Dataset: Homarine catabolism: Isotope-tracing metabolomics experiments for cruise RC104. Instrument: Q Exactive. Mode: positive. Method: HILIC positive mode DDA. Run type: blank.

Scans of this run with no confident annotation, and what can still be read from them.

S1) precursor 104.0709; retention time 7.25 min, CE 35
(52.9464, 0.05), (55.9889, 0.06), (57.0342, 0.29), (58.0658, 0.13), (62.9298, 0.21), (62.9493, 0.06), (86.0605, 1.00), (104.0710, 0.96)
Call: [M+H]+ of C4H9NO2, probably 3-aminoisobutanoic acid, CC(CN)C(=O)O. Estimated probability 0.78.
Chance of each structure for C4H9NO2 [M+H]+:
- 0.78 3-aminoisobutanoic acid, CC(CN)C(=O)O
- 0.22 other
Peak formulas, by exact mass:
- 57.0342 C3H5O+ loss of CH5NO
- 58.0658 C3H8N+ loss of CH2O2
- 86.0605 C4H8NO+ loss of H2O
- 104.0710 C4H10NO2+ (precursor)

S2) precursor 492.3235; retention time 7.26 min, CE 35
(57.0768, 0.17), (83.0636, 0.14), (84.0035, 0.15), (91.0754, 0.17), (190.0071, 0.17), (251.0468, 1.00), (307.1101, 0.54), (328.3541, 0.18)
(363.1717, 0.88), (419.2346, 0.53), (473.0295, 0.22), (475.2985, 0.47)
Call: C28H47NO4P+; most likely C28H43O4P as [M+NH4]+. No structure assigned. Estimated probability 0.90.
Chance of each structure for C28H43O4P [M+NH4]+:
- 0.62 bis(2,4-ditert-butylphenyl) hydrogen phosphate, CC(C)(C)c1ccc(OP(=O)(O)Oc2ccc(C(C)(C)C)cc2C(C)(C)C)c(C(C)(C)C)c1
- 0.38 other
Peak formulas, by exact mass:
- 251.0468 C12H12O4P+
- 307.1101 C16H20O4P+
- 419.2346 C24H36O4P+ loss of C4H11N
- 475.2985 C28H44O4P+ loss of NH3

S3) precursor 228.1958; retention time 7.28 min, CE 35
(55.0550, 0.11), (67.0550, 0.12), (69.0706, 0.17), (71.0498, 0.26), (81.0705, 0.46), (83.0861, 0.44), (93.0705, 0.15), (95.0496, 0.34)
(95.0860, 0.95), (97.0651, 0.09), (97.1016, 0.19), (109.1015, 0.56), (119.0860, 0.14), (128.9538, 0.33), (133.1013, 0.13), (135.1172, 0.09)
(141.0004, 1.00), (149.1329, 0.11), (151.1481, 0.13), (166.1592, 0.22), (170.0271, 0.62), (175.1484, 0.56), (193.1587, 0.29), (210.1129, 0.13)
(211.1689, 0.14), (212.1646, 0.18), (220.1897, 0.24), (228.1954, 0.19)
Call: C13H26NO2+; most likely C13H25NO2 as [M+H]+. No structure assigned. Estimated probability 0.72. The spectrum may be mixed.
Chance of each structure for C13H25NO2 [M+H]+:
- 0.33 13-aminotridec-8-enoic acid, NCCCCC=CCCCCCCC(=O)O
- 0.67 other
Peak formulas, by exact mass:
- 55.0550 C4H7+
- 67.0550 C5H7+
- 69.0706 C5H9+
- 71.0498 C4H7O+
- 81.0705 C6H9+
- 83.0861 C6H11+
- 93.0705 C7H9+
- 95.0496 C6H7O+
- 95.0860 C7H11+
- 97.0651 C6H9O+
- 97.1016 C7H13+
- 109.1015 C8H13+
- 119.0860 C9H11+
- 133.1013 C10H13+ loss of C3H13NO2
- 135.1172 C10H15+ loss of C3H11NO2
- 149.1329 C11H17+ loss of C2H9NO2
- 151.1481 C11H19+ loss of C2H7NO2
- 166.1592 C11H20N+ loss of C2H6O2
- 175.1484 C13H19+ loss of 2 H2O + NH3
- 193.1587 C13H21O+ loss of H2O + NH3
- 211.1689 C13H23O2+ loss of NH3
- 212.1646 C12H22NO2+ loss of CH4
- 228.1954 C13H26NO2+ (precursor)

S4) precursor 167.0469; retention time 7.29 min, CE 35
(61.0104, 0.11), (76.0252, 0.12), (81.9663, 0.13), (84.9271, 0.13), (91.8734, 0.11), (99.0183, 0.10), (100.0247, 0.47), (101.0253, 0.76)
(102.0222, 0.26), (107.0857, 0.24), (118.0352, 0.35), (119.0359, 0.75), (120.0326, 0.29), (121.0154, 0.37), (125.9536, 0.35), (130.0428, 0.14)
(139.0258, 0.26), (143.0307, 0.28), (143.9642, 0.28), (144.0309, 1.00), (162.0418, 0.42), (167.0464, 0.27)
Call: Formula: undetermined. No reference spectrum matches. The spectrum may be mixed.

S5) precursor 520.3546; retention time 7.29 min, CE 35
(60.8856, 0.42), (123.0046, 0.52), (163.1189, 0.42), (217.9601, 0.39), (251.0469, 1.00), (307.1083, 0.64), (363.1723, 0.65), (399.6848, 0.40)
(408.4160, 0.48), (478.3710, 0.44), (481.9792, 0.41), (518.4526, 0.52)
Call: Best ion formula, uncertain: C30H51NO4P+. This scan alone may not settle the call. Much of the strong signal is not assigned to this ion.

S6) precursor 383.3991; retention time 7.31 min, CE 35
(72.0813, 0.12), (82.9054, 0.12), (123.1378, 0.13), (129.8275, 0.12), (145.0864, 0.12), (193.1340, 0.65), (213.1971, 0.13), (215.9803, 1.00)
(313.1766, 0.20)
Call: Formula: undetermined. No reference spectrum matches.

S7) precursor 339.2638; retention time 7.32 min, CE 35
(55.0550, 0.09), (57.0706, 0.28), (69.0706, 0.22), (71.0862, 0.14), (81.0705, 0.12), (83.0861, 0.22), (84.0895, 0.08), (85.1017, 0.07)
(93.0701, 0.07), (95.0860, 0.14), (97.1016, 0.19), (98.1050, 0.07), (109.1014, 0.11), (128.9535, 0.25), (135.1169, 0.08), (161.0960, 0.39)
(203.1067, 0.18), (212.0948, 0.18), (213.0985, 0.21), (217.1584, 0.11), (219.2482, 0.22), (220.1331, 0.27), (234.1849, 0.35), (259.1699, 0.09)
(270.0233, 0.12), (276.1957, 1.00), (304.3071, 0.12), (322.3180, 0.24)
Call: Formula: undetermined. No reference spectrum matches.

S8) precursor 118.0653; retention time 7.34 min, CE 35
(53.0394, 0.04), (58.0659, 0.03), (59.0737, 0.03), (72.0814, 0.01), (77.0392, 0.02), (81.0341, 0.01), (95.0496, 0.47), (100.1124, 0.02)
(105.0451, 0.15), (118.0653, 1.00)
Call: Best ion formula, uncertain: C8H8N+.

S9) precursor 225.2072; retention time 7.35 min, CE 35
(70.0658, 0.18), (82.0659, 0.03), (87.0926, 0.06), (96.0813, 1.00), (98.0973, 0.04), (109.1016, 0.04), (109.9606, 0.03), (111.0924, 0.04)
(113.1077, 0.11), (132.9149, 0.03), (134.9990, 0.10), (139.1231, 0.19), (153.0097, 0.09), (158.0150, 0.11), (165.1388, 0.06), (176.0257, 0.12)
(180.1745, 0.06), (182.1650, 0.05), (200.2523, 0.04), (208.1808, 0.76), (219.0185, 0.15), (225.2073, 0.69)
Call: C12H25N4+; most likely C12H24N4 as [M+H]+. No structure assigned. Estimated probability 0.90.
Chance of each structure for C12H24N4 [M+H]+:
- 0.14 CC1CC2NC(C)NC3NC(C)CC(N1)C23
- 0.10 5,12-dimethyl-1,4,8,11-tetrazacyclotetradeca-4,11-diene, CC1=NCCNCCC(C)=NCCNCC1
- 0.04 CC1CC2NC(C)CC3NC(C)CC(N1)N32
- 0.72 other
Peak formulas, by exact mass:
- 70.0658 C4H8N+
- 87.0926 C4H11N2+
- 96.0813 C6H10N+
- 111.0924 C6H11N2+
- 113.1077 C6H13N2+
- 139.1231 C8H15N2+ loss of C4H10N2
- 165.1388 C10H17N2+ loss of C2H8N2
- 182.1650 C10H20N3+ loss of C2H5N
- 208.1808 C12H22N3+ loss of NH3
- 225.2073 C12H25N4+ (precursor)

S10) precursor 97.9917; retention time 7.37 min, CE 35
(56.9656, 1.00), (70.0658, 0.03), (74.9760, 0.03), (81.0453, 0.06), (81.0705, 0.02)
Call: Reads as inorganic or metal-containing ion. Estimated probability 0.80.

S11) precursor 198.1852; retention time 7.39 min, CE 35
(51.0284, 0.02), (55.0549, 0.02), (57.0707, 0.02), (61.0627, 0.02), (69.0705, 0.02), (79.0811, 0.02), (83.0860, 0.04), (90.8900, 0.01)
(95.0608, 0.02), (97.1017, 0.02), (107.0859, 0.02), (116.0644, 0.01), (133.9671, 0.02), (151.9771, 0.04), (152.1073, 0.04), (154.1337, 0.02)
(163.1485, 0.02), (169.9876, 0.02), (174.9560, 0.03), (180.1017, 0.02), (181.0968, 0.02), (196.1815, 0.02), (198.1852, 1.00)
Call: Composition C12H24NO+; not identified further.

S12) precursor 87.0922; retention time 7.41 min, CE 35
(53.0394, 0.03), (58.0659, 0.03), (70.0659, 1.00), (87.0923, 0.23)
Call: C4H11N2+; most likely C4H10N2 as [M+H]+. No structure assigned. Estimated probability 0.85.
Chance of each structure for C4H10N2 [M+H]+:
- 0.11 2-methylprop-1-ene-1,1-diamine, CC(C)=C(N)N
- 0.04 1-imino-2-methylpropan-2-amine, CC(C)(N)C=N
- 0.04 but-3-ene-1,1-diamine, C=CCC(N)N
- 0.04 2-(methylideneamino)propan-2-amine, C=NC(C)(C)N
- 0.03 pyrrolidin-3-amine, NC1CCNC1
- 0.74 other
Peak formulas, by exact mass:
- 70.0659 C4H8N+ loss of NH3
- 87.0923 C4H11N2+ (precursor)

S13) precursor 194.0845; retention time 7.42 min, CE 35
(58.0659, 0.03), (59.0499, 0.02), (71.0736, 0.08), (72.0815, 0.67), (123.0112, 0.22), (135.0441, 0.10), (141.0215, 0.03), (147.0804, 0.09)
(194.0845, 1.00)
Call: Best ion formula, uncertain: C7H16NO3S+. Estimated probability 0.77.
Peak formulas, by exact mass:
- 72.0815 C4H10N+
- 123.0112 C3H7O3S+ loss of C4H9N
- 194.0845 C7H16NO3S+ (precursor)

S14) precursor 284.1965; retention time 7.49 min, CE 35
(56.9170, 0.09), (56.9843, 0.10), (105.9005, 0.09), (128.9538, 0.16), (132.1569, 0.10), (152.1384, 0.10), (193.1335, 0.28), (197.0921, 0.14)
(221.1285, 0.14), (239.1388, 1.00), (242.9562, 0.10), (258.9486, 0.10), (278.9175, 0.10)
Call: Mass differences fit C2H7N to 239.1388, C3H9NO2 to 193.1335. Formula: undetermined. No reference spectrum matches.

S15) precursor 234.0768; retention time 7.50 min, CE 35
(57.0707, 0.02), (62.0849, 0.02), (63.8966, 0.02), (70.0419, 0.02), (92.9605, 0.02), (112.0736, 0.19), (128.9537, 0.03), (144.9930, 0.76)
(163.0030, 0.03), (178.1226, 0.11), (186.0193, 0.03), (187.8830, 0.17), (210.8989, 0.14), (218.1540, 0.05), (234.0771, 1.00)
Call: [M+Na]+ of C7H17NO4S; best candidate, uncertain: C[N+](C)(CCO)CCCS(=O)(=O)[O-]. Estimated probability 0.54.
Chance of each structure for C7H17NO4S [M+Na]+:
- 0.54 C[N+](C)(CCO)CCCS(=O)(=O)[O-]
- 0.46 other
Peak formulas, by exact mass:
- 112.0736 C4H11NNaO+
- 144.9930 C3H6NaO3S+ loss of C4H11NO
- 234.0771 C7H17NNaO4S+ (precursor)

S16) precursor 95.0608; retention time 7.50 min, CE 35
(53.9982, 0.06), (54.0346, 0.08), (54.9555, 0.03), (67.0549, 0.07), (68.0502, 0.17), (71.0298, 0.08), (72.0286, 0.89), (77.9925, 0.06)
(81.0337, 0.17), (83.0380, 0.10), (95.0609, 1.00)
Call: Formula: undetermined. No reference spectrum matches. The spectrum may be mixed.

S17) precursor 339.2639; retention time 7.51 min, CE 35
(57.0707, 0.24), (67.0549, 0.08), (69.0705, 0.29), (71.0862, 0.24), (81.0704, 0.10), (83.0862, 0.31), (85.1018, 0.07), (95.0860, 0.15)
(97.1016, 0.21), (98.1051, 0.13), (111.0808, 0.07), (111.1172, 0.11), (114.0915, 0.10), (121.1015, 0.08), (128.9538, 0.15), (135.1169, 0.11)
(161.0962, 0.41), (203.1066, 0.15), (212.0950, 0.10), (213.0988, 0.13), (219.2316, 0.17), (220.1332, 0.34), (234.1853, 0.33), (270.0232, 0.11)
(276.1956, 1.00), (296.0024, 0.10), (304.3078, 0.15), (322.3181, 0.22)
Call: Candidate ion formulas, none certain: C19H35N2O3+ (56% of fragment height). If right, neutral C19H34N2O3, [M+H]+. Under C19H35N2O3+: peaks explained: 276.1956 C17H26NO2+, 234.1853 C15H24NO+, 161.0962 C11H13O+, 135.1169 C10H15+, 121.1015 C9H13+, 114.0915 C6H12NO+, 111.1172 C8H15+, 111.0808 C7H11O+, 97.1016 C7H13+, 95.0860 C7H11+, 85.1018 C6H13+, 83.0862 C6H11+, 81.0704 C6H9+, 71.0862 C5H11+, 69.0705 C5H9+, 67.0549 C5H7+, 57.0707 C4H9+. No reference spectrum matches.

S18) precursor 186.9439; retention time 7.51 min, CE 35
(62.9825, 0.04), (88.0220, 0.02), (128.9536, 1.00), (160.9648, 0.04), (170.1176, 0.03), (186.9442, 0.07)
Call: Reads as inorganic or metal-containing ion. Estimated probability 0.80.

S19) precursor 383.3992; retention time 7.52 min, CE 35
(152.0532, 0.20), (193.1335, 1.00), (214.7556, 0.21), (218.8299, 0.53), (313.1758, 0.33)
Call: Best ion formula, uncertain: C24H51N2O+. Much of the strong signal is not assigned to this ion.
